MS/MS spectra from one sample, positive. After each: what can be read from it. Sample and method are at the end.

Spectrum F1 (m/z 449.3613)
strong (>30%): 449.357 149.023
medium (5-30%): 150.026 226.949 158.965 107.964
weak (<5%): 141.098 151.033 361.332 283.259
The ion is C26H50NaO4+. Another ion of the same compound would help confirm this. Retention time: 5.8 min.

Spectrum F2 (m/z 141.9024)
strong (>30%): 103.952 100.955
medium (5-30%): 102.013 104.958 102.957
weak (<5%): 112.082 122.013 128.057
Reads as inorganic or metal-containing ion. This scan alone may not settle the call. Confidence 0.78. Retention time: 9.4 min.

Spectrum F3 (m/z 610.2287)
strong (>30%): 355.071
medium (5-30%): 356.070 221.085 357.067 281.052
Reads as siloxane background ion. Confidence 0.95. Retention time: 5.8 min.

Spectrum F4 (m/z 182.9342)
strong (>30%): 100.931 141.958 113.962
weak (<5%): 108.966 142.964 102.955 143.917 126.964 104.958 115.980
Reads as inorganic or metal-containing ion. Confidence 0.80. Retention time: 9.6 min.

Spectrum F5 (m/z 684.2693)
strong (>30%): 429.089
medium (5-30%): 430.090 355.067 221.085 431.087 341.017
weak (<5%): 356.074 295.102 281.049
Reads as siloxane background ion. Confidence 0.95. Retention time: 7.3 min.

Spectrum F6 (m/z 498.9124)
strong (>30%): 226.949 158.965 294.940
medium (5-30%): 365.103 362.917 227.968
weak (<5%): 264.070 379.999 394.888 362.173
Reads as inorganic or metal-containing ion. Confidence 0.65. Retention time: 0.4 min.

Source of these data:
Organism: Gambierdiscus balechii
This injection: strain: GtoxSAM092414; material: dinoflagellate cell extract; method: DDA UPLC-HRMS/MS
Title: Global mass spectrometric analysis reveals chemical diversity of secondary metabolites and 44-methylgambierone production in Philippine Gambierdiscus strains
Tags: maitotoxin, marine toxins, ciguatoxin, ciguatera poisoning, dinoflagellates, secondary metabolites
